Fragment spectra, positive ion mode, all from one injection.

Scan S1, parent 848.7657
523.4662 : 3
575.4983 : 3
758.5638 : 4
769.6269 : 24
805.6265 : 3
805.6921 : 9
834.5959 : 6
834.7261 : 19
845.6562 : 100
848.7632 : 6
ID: Ion formula probably C53H102NO6+. Much of the strong signal is not assigned to this ion. Eluted at 579 s.

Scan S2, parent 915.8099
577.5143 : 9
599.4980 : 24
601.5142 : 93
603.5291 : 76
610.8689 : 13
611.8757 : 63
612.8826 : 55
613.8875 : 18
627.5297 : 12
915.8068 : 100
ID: Ion formula probably C57H107N2O6+. Another ion of the same compound would help confirm this. Eluted at 630 s.
Peaks:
m/z 915.8068 C57H107N2O6+ (precursor)
m/z 603.5291 C34H71N2O6+
m/z 599.4980 C34H67N2O6+

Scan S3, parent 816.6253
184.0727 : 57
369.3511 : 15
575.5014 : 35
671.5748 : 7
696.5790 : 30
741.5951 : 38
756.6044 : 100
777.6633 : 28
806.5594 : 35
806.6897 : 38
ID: Mass differences fit C2H4O2 to 756.6044, C2H5NO2 to 741.5951. Formula: undetermined. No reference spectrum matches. Eluted at 558 s.

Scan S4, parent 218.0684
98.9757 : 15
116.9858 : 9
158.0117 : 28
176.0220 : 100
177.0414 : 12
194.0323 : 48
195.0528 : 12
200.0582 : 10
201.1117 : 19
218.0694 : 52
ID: Probably not a sample metabolite as such: calcium adduct ion, CaC7H16NO4+. Eluted at 1026 s.

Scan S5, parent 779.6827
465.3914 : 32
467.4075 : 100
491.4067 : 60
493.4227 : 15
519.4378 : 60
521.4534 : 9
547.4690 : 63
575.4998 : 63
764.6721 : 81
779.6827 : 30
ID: Ion formula probably C47H91N2O6+. Another ion of the same compound would help confirm this. Eluted at 576 s.
Peaks:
m/z 779.6827 C47H91N2O6+ (precursor)
m/z 467.4075 C29H55O4+

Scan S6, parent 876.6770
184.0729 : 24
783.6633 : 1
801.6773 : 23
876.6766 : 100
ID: Likely formula C52H94NO7P ([M+H]+, ion C52H95NO7P+). Eluted at 494 s.
Peaks:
m/z 876.6766 C52H95NO7P+ (precursor)
m/z 184.0729 C5H15NO4P+

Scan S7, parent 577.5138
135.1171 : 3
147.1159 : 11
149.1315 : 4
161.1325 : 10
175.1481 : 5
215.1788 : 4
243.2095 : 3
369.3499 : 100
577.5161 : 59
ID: Small ions: 161.1325 C12H17+, 147.1159 C11H15+. Formula: undetermined. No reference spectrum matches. Eluted at 639 s.

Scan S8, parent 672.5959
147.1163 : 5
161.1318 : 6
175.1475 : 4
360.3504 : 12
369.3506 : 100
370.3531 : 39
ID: Small ions: 161.1318 C12H17+, 147.1163 C11H15+. Formula: undetermined. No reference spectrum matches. Eluted at 557 s.

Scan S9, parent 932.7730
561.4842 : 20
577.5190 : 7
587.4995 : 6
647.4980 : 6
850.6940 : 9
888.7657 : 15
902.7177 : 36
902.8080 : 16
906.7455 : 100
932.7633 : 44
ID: Ion formula probably C60H102NO6+. Eluted at 600 s.

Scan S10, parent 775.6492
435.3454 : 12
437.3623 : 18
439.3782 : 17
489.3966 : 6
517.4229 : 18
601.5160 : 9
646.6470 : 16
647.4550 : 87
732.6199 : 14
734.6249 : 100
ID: Ion formula probably C47H87N2O6+. Another ion of the same compound would help confirm this. Eluted at 542 s.
Peaks:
m/z 734.6249 C45H84NO6+
m/z 646.6470 C43H84NO2+
m/z 439.3782 C27H51O4+
m/z 437.3623 C27H49O4+
m/z 435.3454 C27H47O4+

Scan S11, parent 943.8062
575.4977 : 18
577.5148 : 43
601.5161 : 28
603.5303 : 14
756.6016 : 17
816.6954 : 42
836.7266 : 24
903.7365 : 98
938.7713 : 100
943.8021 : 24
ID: Ion formula probably C63H107O5+. Eluted at 559 s.

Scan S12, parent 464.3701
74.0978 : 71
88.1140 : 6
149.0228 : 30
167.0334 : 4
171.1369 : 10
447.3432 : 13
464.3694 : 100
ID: Ion formula probably C28H50NO4+. Eluted at 978 s.

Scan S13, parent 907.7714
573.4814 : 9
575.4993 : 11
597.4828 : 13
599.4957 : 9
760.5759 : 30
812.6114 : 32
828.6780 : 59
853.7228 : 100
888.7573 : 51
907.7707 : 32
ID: Likely formula C59H102O6 ([M+H]+, ion C59H103O6+). Eluted at 540 s.
Peaks:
m/z 907.7707 C59H103O6+ (precursor)
m/z 888.7573 C59H100O5+•
m/z 853.7228 C55H97O6+
m/z 597.4828 C39H65O4+
m/z 575.4993 C37H67O4+

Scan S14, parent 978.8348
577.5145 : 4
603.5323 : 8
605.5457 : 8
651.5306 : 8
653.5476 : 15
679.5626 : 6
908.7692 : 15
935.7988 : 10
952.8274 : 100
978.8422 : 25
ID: Ion formula probably C63H110NO6+. The selected precursor is its M+2 isotope peak. Eluted at 638 s.

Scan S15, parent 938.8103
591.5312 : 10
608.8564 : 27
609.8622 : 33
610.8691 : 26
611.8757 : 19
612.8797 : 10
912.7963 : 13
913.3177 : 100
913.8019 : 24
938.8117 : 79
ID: Ion formula probably C60H108NO6+. Much of the strong signal is not assigned to this ion. Eluted at 633 s.

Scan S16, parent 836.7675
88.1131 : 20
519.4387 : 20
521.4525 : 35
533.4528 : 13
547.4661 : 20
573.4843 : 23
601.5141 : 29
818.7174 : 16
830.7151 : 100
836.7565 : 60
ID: Ion formula probably C52H102NO6+. Much of the strong signal is not assigned to this ion. Eluted at 594 s.

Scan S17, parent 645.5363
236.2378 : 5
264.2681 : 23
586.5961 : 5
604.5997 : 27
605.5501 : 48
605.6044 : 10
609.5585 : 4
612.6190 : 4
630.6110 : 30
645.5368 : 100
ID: Ion formula probably C39H74NaO5+. Another ion of the same compound would help confirm this. Eluted at 513 s.

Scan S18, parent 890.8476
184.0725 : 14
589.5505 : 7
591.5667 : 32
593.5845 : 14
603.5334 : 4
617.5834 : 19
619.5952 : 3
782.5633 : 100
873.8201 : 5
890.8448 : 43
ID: The ion is C57H112NO5+. Eluted at 678 s.

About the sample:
Run type: pooled QC
Title: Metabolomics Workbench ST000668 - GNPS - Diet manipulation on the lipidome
Keywords: Metabolomics Workbench, ST000668, MS analysis
Accession: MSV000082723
